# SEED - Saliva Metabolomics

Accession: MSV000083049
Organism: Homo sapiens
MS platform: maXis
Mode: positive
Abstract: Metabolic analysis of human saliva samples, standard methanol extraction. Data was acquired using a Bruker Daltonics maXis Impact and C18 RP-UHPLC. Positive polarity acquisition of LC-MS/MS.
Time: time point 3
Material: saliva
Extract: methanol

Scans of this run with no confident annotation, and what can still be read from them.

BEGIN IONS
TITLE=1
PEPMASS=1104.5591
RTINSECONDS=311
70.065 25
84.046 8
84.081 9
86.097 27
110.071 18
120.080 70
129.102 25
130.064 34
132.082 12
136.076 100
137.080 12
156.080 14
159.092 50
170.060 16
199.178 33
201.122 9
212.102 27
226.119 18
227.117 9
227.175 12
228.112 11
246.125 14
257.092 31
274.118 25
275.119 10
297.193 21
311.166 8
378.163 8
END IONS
By mass alone: 159.092 C10H11N2+, 156.080 C11H10N+, 130.064 C9H8N+, 120.080 C8H10N+, 110.071 C5H8N3+, 86.097 C5H12N+, 84.081 C5H10N+, 70.065 C4H8N+. Commonly read as 159.092 (tryptophan immonium), 130.064 (indole methylene), 120.080 (phenylalanine immonium), though other structures fit.

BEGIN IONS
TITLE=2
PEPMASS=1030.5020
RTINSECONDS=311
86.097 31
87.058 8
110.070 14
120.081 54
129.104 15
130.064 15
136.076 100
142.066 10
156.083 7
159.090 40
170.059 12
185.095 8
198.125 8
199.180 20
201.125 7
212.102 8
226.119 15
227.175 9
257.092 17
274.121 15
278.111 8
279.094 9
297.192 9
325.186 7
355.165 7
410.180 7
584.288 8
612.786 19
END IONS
By mass alone: 136.076 C8H10NO+, 130.064 C9H8N+, 120.081 C8H10N+, 110.070 C5H8N3+, 86.097 C5H12N+. Commonly read as 136.076 (tyrosine immonium), 130.064 (indole methylene), 120.081 (phenylalanine immonium), though other structures fit.

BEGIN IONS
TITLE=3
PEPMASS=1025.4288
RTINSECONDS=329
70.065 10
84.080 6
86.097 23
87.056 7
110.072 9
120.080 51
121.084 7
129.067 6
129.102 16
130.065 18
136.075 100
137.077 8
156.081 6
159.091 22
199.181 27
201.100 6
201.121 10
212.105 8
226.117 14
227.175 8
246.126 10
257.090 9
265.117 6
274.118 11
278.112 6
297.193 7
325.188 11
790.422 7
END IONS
By mass alone: 159.091 C10H11N2+, 156.081 C11H10N+, 130.065 C9H8N+, 120.080 C8H10N+, 87.056 C3H7N2O+, 86.097 C5H12N+, 84.080 C5H10N+, 70.065 C4H8N+. Commonly read as 159.091 (tryptophan immonium), 130.065 (indole methylene), 120.080 (phenylalanine immonium), though other structures fit.

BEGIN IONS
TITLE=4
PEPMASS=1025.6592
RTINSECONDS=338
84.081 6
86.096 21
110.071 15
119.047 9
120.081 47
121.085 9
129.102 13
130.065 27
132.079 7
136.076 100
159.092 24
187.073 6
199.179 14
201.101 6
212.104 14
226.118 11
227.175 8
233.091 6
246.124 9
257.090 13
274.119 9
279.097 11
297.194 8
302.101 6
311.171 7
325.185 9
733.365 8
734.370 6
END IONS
By mass alone: 130.065 C9H8N+, 120.081 C8H10N+, 110.071 C5H8N3+, 86.096 C5H12N+, 84.081 C5H10N+. Commonly read as 130.065 (indole methylene), 120.081 (phenylalanine immonium), 86.096 (leucine or isoleucine immonium), though other structures fit.

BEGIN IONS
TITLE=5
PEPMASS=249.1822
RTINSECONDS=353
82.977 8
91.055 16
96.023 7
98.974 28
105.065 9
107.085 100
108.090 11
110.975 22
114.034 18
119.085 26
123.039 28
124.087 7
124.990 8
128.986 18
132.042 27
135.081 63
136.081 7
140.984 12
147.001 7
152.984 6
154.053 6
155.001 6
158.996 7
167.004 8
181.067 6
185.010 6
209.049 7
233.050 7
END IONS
By mass alone: 105.065 C3H9N2O2+.

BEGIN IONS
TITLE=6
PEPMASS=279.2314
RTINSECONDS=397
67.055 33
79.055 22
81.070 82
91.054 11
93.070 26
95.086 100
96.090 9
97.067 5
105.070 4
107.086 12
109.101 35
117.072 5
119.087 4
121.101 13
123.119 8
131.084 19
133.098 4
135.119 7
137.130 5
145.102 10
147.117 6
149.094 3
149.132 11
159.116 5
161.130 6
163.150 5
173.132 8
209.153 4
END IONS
Likely the lipid FA 18:3 (C18H30O2, [M+H]+).
Peaks: 67.055 C5H7+; 79.055 C6H7+; 81.070 C6H9+; 91.054 C7H7+; 93.070 C7H9+; 95.086 C7H11+; 105.070 C8H9+; 107.086 C8H11+; 109.101 C8H13+; 121.101 C9H13+; 145.102 C11H13+; 147.117 C11H15+; 149.132 C11H17+

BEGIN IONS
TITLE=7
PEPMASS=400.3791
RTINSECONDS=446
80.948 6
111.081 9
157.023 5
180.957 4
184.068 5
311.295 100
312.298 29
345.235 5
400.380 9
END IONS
[M]+ of C24H50NO3; a weak lead is 2-hydroxyethyl-dimethyl-(2-octadecanoyloxyethyl)azanium, CCCCCCCCCCCCCCCCCC(=O)OCC[N+](C)(C)CCO or something close to it.
Peaks: 111.081 C7H11O+; 311.295 C20H39O2+ (C4H11NO lost); 400.380 C24H50NO3+ precursor
Ranked candidates for C24H50NO3 [M]+: 2-hydroxyethyl-dimethyl-(2-octadecanoyloxyethyl)azanium, CCCCCCCCCCCCCCCCCC(=O)OCC[N+](C)(C)CCO: 0.42; something else: 0.58

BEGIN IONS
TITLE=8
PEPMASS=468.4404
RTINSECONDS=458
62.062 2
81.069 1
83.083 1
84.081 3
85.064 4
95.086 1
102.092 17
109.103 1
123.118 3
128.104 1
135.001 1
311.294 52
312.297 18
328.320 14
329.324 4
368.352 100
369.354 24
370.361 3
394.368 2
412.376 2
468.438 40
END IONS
[M+H]+ of C29H57NO3; a weak lead is CCCCCCCCCCCCCCCCCC(=O)OCCN1C(C)(C)CC(O)CC1(C)C or something close to it. Likely class: Fatty Acyls.
Peaks: 85.064 C5H9O+; 102.092 C5H12NO+; 311.294 C20H39O2+; 328.320 C20H42NO2+; 368.352 C23H46NO2+; 468.438 C29H58NO3+ precursor
Ranked candidates for C29H57NO3 [M+H]+: CCCCCCCCCCCCCCCCCC(=O)OCCN1C(C)(C)CC(O)CC1(C)C: 0.63; something else: 0.37

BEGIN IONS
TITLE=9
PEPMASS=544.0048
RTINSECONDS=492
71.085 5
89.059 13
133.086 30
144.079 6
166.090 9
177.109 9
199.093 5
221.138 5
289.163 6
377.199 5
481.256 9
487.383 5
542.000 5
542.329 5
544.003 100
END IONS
By mass alone: 89.059 C4H9O2+, 71.085 C5H11+. Commonly read as 89.059 (polyethylene glycol unit), though other structures fit.

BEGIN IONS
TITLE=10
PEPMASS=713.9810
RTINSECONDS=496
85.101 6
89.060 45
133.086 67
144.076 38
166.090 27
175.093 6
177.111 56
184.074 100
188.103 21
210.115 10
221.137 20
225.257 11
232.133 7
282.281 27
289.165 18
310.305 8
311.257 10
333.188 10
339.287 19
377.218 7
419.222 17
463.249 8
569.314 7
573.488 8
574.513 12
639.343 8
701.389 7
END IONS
By mass alone: 144.076 C5H10N3O2+, 89.060 C4H9O2+, 85.101 C6H13+. Commonly read as 89.060 (polyethylene glycol unit), though other structures fit.

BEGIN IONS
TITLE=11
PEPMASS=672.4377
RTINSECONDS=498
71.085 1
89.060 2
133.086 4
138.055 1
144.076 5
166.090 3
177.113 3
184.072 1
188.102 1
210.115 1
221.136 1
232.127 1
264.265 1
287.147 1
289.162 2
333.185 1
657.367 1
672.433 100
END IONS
By mass alone: 144.076 C5H10N3O2+, 133.086 C6H13O3+, 89.060 C4H9O2+, 71.085 C5H11+. Commonly read as 133.086 (polyethylene glycol unit), 89.060 (polyethylene glycol unit), though other structures fit.

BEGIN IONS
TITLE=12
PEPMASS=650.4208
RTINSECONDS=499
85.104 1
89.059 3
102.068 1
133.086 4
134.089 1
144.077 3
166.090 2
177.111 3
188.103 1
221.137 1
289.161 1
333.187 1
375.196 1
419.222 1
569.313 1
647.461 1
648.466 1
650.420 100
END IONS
By mass alone: 133.086 C6H13O3+, 89.059 C4H9O2+. Commonly read as 133.086 (polyethylene glycol unit), 89.059 (polyethylene glycol unit), though other structures fit.

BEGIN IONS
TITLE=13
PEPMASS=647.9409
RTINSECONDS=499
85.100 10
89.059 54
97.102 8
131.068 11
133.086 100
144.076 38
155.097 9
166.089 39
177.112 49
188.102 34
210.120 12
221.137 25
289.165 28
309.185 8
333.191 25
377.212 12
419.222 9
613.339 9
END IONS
By mass alone: 144.076 C5H10N3O2+, 97.102 C7H13+, 89.059 C4H9O2+. Commonly read as 89.059 (polyethylene glycol unit), though other structures fit.

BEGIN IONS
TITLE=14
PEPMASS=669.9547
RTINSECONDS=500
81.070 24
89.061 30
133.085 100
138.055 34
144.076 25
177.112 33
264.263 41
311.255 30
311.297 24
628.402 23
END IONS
By mass alone: 144.076 C5H10N3O2+, 138.055 C7H8NO2+, 81.070 C6H9+.

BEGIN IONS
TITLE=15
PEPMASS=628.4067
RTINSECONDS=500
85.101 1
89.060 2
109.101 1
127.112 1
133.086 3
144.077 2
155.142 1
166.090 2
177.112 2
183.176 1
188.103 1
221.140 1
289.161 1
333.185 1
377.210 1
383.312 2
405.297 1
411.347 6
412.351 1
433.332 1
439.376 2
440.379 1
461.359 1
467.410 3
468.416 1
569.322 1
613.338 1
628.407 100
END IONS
By mass alone: 127.112 C8H15O+, 109.101 C8H13+, 89.060 C4H9O2+, 85.101 C6H13+. Commonly read as 89.060 (polyethylene glycol unit), though other structures fit.
